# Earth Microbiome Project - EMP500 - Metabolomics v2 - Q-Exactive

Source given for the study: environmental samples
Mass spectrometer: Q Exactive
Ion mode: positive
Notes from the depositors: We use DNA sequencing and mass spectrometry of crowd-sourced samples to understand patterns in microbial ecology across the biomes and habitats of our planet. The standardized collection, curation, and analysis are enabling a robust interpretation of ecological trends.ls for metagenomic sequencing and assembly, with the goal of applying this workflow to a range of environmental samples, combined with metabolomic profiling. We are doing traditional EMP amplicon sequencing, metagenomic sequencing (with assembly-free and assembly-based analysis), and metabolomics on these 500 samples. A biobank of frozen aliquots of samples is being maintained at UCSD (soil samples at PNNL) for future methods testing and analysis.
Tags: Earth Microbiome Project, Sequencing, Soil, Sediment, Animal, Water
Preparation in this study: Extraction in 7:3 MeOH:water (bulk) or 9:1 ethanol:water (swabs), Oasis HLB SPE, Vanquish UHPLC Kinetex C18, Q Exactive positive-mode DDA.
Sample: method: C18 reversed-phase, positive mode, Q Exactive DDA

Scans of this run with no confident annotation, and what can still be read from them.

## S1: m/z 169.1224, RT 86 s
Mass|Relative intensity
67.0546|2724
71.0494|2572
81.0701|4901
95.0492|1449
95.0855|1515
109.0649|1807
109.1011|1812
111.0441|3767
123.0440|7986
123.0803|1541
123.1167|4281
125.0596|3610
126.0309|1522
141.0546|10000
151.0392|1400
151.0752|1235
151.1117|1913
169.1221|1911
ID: The ion is C10H17O2+. Confidence 1.00.
Annotated peaks: 169.1221 precursor; 151.1117 C10H15O+ loss of H2O; 125.0596 C7H9O2+ loss of C3H8; 123.1167 C9H15+ loss of CH2O2; 123.0803 C8H11O+ loss of C2H6O; 111.0441 C6H7O2+ loss of C4H10; 109.1011 C8H13+ loss of C2H4O2; 109.0649 C7H9O+ loss of C3H8O; 95.0855 C7H11+ loss of C3H6O2; 95.0492 C6H7O+ loss of C4H10O; 81.0701 C6H9+ loss of C4H8O2; 71.0494 C4H7O+ loss of C6H10O; 67.0546 C5H7+

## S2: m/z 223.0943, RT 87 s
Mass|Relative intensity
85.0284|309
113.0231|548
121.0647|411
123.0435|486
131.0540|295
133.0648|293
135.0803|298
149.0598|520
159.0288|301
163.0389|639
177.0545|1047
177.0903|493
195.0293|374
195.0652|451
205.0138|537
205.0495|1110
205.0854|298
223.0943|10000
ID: Ion formula probably C10H16NaO4+. A better scan would help confirm this.

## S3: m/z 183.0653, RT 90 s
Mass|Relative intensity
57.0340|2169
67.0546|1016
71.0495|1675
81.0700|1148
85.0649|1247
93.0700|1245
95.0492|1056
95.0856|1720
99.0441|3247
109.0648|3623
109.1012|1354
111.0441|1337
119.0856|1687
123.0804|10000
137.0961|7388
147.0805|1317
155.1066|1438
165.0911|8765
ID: Likely formula C9H10O4 ([M+H]+, ion C9H11O4+). Confidence 0.72.
Annotated peaks: 111.0441 C6H7O2+ loss of C3H4O2; 109.0648 C7H9O+ loss of C2H2O3; 99.0441 C5H7O2+ loss of C4H4O2; 95.0856 C7H11+ loss of C2O4; 95.0492 C6H7O+ loss of C3H4O3; 93.0700 C7H9+ loss of C2H2O4; 85.0649 C5H9O+ loss of C4H2O3; 81.0700 C6H9+; 71.0495 C4H7O+; 67.0546 C5H7+; 57.0340 C3H5O+

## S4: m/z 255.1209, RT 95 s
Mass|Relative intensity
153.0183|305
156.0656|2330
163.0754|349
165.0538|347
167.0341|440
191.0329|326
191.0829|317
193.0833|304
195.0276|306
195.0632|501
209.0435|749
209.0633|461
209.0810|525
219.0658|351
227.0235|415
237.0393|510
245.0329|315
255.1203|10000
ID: Formula: undetermined. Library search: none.

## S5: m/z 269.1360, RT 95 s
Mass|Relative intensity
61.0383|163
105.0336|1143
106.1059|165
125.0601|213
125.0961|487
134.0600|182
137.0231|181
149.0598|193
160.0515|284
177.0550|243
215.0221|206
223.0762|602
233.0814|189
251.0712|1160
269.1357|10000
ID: Small ions: 125.0961 C8H13O+. Formula: undetermined. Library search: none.

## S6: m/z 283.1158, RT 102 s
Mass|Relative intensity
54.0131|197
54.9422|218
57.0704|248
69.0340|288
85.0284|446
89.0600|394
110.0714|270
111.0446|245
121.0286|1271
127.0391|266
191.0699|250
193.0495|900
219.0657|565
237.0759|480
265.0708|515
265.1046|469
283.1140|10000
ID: Neutral losses: H2O to 265.1046. Small ions: 127.0391 C6H7O3+, 110.0714 C5H8N3+, 89.0600 C4H9O2+, 85.0284 C4H5O2+, 69.0340 C4H5O+, 57.0704 C4H9+. Possible markers: 110.0714 (histidine immonium), 89.0600 (polyethylene glycol unit). Formula: undetermined. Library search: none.

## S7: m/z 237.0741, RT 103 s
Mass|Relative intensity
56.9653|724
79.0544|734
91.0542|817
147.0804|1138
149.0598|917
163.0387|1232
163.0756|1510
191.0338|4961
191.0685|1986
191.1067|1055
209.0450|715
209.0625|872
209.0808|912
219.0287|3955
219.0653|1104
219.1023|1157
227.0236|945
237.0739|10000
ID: Ion formula probably C10H14NaO5+. This ion alone may not settle the call.

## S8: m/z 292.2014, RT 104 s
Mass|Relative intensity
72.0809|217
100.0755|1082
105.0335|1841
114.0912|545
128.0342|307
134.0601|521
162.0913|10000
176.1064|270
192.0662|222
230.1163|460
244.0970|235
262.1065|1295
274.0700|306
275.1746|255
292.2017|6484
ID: Likely formula C16H25N3O2 ([M+H]+, ion C16H26N3O2+). Confidence 0.72.
Possible structures for C16H25N3O2 [M+H]+ (probability): 0.13 CC(=O)NCCCCNCCCNC(=O)c1ccccc1 (in silico); 0.05 CC(=O)NCCCNCCCCNC(=O)c1ccccc1 (in silico); 0.82 other
Annotated peaks: 292.2017 precursor; 162.0913 C10H12NO+; 134.0601 C8H8NO+; 114.0912 C6H12NO+; 105.0335 C7H5O+; 100.0755 C5H10NO+
